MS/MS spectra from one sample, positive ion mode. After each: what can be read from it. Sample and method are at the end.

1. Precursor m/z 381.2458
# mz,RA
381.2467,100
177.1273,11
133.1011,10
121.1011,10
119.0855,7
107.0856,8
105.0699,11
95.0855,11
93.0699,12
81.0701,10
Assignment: By mass alone: 133.1011 C10H13+, 121.1011 C9H13+, 119.0855 C9H11+, 107.0856 C8H11+, 105.0699 C8H9+, 95.0855 C7H11+, 93.0699 C7H9+, 81.0701 C6H9+. RT = 8.1 min

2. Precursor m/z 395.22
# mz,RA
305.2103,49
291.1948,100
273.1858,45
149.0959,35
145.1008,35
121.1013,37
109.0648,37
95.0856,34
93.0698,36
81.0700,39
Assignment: By mass alone: 149.0959 C10H13O+, 145.1008 C11H13+, 121.1013 C9H13+, 109.0648 C7H9O+, 95.0856 C7H11+, 93.0698 C7H9+, 81.0700 C6H9+. RT = 8.2 min

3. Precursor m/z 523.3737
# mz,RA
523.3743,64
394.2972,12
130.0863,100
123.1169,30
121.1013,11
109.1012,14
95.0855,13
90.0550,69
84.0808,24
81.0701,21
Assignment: By mass alone: 130.0863 C6H12NO2+, 123.1169 C9H15+, 121.1013 C9H13+, 109.1012 C8H13+, 95.0855 C7H11+, 90.0550 C3H8NO2+, 84.0808 C5H10N+, 81.0701 C6H9+. RT = 8.2 min

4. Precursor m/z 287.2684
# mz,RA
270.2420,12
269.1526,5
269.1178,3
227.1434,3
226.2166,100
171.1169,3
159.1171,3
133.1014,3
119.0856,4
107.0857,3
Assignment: Unassigned. RT = 8.3 min

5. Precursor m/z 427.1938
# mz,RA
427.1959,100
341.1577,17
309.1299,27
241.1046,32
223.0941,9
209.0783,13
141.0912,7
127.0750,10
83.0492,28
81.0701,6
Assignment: By mass alone: 141.0912 C8H13O2+, 127.0750 C7H11O2+, 83.0492 C5H7O+, 81.0701 C6H9+. RT = 8.3 min

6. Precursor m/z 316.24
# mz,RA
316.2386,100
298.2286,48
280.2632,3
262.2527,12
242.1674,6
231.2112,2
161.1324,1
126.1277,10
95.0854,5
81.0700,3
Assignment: By mass alone: 126.1277 C8H16N+, 95.0854 C7H11+, 81.0700 C6H9+. RT = 8.3 min

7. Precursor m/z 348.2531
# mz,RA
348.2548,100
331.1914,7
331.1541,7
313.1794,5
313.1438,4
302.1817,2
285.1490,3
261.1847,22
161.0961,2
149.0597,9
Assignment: Not annotated. RT = 8.4 min

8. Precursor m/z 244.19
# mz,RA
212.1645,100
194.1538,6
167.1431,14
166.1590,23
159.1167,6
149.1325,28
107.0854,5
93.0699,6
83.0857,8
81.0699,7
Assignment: By mass alone: 167.1431 C11H19O+, 166.1590 C11H20N+, 83.0857 C6H11+, 81.0699 C6H9+. RT = 8.4 min

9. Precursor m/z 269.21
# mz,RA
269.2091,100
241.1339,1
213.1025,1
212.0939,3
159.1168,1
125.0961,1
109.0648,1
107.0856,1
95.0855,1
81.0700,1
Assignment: By mass alone: 125.0961 C8H13O+, 109.0648 C7H9O+, 107.0856 C8H11+, 95.0855 C7H11+, 81.0700 C6H9+. RT = 8.4 min

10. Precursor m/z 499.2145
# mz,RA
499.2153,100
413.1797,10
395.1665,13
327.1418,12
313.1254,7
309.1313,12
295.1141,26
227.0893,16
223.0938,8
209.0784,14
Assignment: Unassigned. RT = 8.5 min

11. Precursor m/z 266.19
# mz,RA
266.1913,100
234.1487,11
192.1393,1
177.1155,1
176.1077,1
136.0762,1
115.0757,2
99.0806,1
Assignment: Unassigned. RT = 8.5 min

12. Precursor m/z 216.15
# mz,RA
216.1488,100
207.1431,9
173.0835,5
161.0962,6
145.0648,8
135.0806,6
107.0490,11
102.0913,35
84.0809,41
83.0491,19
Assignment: By mass alone: 84.0809 C5H10N+. RT = 8.5 min

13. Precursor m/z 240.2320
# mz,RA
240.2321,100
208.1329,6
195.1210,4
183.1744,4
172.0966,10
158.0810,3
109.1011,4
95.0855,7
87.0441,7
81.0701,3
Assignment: By mass alone: 109.1011 C8H13+, 95.0855 C7H11+, 81.0701 C6H9+. RT = 8.6 min

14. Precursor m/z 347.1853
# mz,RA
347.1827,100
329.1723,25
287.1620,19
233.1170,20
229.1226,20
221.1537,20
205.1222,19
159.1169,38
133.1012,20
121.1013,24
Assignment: By mass alone: 159.1169 C12H15+, 133.1012 C10H13+, 121.1013 C9H13+. RT = 8.6 min

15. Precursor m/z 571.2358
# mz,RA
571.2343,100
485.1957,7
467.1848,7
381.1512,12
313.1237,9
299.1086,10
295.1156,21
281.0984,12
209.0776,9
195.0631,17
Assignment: Unknown. RT = 8.7 min

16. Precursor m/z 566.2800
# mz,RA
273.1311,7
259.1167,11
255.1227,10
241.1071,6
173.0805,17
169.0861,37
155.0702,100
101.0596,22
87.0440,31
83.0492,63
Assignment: By mass alone: 169.0861 C9H13O3+, 155.0702 C8H11O3+, 101.0596 C5H9O2+, 87.0440 C4H7O2+, 83.0492 C5H7O+. RT = 8.7 min

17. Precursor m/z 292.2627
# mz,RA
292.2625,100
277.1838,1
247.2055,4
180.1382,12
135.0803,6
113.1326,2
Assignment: By mass alone: 135.0803 C9H11O+, 113.1326 C8H17+. RT = 8.7 min

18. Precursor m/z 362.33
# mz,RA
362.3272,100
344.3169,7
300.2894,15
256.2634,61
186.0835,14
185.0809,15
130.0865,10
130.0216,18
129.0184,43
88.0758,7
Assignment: By mass alone: 130.0865 C6H12NO2+, 129.0184 C5H5O4+, 88.0758 C4H10NO+. RT = 8.8 min

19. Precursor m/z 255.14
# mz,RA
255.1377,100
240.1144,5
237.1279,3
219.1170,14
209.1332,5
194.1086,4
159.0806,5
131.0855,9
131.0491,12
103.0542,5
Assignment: No annotation. RT = 8.9 min

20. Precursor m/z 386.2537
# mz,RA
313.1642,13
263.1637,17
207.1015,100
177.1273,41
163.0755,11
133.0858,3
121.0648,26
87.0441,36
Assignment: By mass alone: 121.0648 C8H9O+, 87.0441 C4H7O2+. RT = 8.9 min

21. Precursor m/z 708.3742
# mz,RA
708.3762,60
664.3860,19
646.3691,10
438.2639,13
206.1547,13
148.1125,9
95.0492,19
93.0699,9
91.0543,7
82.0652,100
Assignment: By mass alone: 148.1125 C10H14N+, 95.0492 C6H7O+, 93.0699 C7H9+, 91.0543 C7H7+, 82.0652 C5H8N+. RT = 8.9 min

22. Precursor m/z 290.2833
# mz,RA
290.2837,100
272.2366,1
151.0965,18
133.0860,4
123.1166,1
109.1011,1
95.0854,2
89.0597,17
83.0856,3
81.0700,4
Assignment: By mass alone: 123.1166 C9H15+, 109.1011 C8H13+, 95.0854 C7H11+, 89.0597 C4H9O2+, 83.0856 C6H11+, 81.0700 C6H9+. RT = 9.0 min

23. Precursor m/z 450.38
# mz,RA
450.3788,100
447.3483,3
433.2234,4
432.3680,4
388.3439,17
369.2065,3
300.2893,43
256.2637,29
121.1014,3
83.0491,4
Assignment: By mass alone: 121.1014 C9H13+, 83.0491 C5H7O+. RT = 9.0 min

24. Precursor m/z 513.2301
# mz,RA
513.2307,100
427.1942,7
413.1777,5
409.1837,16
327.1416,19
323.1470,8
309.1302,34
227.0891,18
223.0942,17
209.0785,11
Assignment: No confident match or formula. RT = 9.0 min

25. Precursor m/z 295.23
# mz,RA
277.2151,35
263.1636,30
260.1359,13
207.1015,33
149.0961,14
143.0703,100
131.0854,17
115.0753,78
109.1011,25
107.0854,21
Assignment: No confident match or formula. RT = 9.1 min

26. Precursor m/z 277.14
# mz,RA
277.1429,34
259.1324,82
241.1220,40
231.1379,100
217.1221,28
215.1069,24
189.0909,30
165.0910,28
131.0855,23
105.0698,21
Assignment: By mass alone: 105.0698 C8H9+. RT = 9.1 min

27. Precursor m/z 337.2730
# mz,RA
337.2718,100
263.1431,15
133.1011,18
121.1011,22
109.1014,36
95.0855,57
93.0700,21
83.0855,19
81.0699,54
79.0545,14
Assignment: By mass alone: 133.1011 C10H13+, 121.1011 C9H13+, 109.1014 C8H13+, 95.0855 C7H11+, 93.0700 C7H9+, 83.0855 C6H11+, 81.0699 C6H9+, 79.0545 C6H7+. RT = 9.1 min

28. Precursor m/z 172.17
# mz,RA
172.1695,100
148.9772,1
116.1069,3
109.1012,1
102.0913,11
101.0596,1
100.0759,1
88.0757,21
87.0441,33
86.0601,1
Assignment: By mass alone: 116.1069 C6H14NO+, 102.0913 C5H12NO+, 88.0757 C4H10NO+. RT = 9.1 min

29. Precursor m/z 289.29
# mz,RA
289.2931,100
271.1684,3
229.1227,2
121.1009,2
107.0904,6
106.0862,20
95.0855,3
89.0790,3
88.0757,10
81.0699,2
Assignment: By mass alone: 121.1009 C9H13+, 95.0855 C7H11+, 88.0757 C4H10NO+, 81.0699 C6H9+. RT = 9.1 min

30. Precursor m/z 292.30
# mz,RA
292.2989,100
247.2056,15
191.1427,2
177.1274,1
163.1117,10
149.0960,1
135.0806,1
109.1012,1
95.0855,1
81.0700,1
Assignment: By mass alone: 109.1012 C8H13+, 95.0855 C7H11+, 81.0700 C6H9+. RT = 9.2 min

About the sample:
Source given for the study: environmental samples
Acquired on: Q Exactive
Preparation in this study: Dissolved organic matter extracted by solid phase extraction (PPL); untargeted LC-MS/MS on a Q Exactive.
Setting: coral reef incubation experiment
Extract: solid phase extraction PPL
Material: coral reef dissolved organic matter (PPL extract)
Data set: Coral reef DOM - REACTOME Hawaii 2017
